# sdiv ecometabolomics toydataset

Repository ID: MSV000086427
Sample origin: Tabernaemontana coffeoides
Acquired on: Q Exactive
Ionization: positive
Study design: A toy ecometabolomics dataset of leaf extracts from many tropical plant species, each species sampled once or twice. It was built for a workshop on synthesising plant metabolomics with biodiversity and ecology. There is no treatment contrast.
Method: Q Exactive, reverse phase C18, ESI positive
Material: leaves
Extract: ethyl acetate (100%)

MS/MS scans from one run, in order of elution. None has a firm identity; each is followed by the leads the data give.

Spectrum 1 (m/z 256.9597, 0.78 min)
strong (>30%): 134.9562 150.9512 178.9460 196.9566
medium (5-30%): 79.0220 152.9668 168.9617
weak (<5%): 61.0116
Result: Likely inorganic or metal-containing ion.

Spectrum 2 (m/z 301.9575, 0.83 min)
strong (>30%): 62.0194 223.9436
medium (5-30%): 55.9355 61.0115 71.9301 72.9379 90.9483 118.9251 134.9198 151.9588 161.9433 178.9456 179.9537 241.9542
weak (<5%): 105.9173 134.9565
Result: Likely inorganic or metal-containing ion.

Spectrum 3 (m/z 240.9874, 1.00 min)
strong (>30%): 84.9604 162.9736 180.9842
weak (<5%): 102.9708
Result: Likely inorganic or metal-containing ion.

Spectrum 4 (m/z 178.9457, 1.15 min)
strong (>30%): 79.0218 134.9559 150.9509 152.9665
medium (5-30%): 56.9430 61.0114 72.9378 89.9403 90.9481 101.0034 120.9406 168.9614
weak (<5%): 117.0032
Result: Likely inorganic or metal-containing ion.

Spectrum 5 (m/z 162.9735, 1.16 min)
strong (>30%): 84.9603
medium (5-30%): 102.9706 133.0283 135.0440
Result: Likely calcium adduct ion: CaC3H7O3S+.

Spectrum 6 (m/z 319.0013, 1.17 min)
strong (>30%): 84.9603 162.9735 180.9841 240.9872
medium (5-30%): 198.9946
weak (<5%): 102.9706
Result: Likely inorganic or metal-containing ion.

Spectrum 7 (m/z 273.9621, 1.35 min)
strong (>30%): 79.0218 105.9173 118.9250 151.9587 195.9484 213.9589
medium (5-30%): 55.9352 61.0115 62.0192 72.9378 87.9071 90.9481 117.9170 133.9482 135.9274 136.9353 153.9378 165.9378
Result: Likely inorganic or metal-containing ion.

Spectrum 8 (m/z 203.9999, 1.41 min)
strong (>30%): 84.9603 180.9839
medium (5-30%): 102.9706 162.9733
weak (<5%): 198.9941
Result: Likely inorganic or metal-containing ion.

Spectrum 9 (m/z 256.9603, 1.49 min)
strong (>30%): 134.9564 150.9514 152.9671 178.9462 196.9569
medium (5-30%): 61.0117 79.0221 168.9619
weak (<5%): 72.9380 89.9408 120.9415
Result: Likely inorganic or metal-containing ion.

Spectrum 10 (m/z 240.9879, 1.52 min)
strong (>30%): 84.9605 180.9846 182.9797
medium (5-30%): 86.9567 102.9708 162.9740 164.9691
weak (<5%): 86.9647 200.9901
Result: Likely inorganic or metal-containing ion.

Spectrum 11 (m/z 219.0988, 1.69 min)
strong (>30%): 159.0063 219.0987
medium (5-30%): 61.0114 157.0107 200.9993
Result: Best ion formula, uncertain: C11H16NaO3+. A better scan would help confirm this.

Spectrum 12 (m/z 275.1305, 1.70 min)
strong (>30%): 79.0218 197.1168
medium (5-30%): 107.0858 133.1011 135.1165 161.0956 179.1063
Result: Formula candidates: C13H23O4S+ (81% of fragment height). By mass alone: 107.0858 C8H11+.

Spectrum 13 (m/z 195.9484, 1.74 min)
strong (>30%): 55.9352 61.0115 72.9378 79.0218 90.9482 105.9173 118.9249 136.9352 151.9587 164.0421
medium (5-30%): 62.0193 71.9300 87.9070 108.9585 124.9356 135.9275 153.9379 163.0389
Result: Likely inorganic or metal-containing ion.

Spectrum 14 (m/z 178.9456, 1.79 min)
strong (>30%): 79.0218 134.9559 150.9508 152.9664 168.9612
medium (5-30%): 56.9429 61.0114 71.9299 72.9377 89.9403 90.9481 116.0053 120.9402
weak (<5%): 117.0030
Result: Likely inorganic or metal-containing ion.

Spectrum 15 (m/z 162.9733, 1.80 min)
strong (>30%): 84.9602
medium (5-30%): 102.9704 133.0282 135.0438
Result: Likely calcium adduct ion: CaC3H7O3S+.
